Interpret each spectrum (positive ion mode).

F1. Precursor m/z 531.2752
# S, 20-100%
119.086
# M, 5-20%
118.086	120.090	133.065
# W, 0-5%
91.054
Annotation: Formula: undetermined. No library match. Observed at 4.8 min.

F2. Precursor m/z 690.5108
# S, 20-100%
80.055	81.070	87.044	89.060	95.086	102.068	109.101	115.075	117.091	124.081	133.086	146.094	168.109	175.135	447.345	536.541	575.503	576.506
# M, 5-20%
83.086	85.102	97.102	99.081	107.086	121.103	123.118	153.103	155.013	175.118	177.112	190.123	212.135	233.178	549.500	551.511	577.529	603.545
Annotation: Ion formula probably C37H73NO8P+. Class: Glycerophospholipids. Observed at 5.6 min.
Peak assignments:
- m/z 81.070 C6H9+
- m/z 83.086 C6H11+
- m/z 85.102 C6H13+
- m/z 87.044 C4H7O2+
- m/z 95.086 C7H11+
- m/z 97.102 C7H13+
- m/z 99.081 C6H11O+
- m/z 107.086 C8H11+
- m/z 109.101 C8H13+
- m/z 115.075 C6H11O2+
- m/z 117.091 C6H13O2+
- m/z 175.135 C12H17N+•
- m/z 190.123 C12H16NO+
- m/z 233.178 C15H23NO+•
- m/z 536.541 C35H70NO2+ loss of C2H3O6P
- m/z 549.500 C32H70O4P+ loss of C5H3NO4

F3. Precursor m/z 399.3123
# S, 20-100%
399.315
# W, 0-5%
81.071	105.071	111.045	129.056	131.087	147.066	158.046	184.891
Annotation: Formula: undetermined. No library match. Observed at 5.6 min.

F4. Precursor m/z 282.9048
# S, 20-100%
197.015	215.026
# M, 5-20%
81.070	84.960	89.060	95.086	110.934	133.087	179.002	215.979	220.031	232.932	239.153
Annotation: Formula: undetermined. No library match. Observed at 2.4 min.

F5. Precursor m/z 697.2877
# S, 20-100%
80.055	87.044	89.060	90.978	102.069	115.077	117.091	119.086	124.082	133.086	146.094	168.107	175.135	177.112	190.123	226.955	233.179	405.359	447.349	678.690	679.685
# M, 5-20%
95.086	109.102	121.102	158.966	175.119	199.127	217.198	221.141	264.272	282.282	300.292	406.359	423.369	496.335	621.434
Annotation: Formula: undetermined. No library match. Observed at 6.7 min.

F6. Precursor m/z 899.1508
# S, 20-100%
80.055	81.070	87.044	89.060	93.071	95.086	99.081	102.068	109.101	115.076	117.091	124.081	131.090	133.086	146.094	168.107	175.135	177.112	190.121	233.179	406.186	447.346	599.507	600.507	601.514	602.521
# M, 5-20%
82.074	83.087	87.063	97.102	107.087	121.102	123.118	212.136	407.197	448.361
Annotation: Formula: undetermined. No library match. Observed at 6.4 min.

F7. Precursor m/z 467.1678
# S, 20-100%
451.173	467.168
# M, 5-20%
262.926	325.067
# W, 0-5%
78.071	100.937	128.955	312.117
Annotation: Ion formula probably C24H28NaO8+. Observed at 4.0 min.

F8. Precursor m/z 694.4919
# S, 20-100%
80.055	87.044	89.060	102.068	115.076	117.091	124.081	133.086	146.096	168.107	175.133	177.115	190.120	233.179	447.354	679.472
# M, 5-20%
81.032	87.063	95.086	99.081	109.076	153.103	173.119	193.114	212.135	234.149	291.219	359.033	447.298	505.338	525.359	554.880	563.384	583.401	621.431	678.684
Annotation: Formula: undetermined. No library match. Observed at 6.8 min.

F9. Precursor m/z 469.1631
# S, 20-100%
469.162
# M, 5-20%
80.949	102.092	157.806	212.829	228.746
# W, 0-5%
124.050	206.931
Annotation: Ion formula C24H30KO7+; adduct and structure open. Another ion of the same compound would help confirm this. Observed at 3.8 min.

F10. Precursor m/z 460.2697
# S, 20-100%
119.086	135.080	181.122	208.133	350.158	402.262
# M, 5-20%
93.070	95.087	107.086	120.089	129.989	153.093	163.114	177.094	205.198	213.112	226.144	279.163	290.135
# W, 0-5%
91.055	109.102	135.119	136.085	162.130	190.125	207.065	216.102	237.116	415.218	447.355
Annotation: Formula: undetermined. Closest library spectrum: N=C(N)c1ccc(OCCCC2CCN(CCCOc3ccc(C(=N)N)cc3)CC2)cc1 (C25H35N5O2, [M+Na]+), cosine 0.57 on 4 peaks; too weak to name it. Observed at 5.5 min.

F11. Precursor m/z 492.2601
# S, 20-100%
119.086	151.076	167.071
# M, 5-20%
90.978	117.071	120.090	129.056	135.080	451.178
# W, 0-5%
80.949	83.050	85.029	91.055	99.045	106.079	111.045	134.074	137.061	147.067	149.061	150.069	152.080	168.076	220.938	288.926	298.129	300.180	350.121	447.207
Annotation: Ion formula probably C26H38NO8+. Observed at 4.1 min.
Peak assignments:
- m/z 119.086 C9H11+
- m/z 135.080 C9H11O+
- m/z 137.061 C8H9O2+
- m/z 151.076 C9H11O2+
- m/z 167.071 C9H11O3+

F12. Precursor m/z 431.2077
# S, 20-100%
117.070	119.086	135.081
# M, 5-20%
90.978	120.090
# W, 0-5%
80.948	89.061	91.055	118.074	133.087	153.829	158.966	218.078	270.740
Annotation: Ion formula probably C24H31O7+. Observed at 4.0 min.
Peak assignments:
- m/z 117.070 C9H9+
- m/z 119.086 C9H11+
- m/z 135.081 C9H11O+

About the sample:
Species: Zea mays
MS platform: Q-Exactive
Study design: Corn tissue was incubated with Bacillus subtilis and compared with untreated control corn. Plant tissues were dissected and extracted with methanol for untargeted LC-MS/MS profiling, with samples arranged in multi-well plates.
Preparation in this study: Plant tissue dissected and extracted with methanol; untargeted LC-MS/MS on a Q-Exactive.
Material: corn plant tissue
Treatment: untreated control
Extract: methanol
Project: Corn-Bacillus Interaction V
Repository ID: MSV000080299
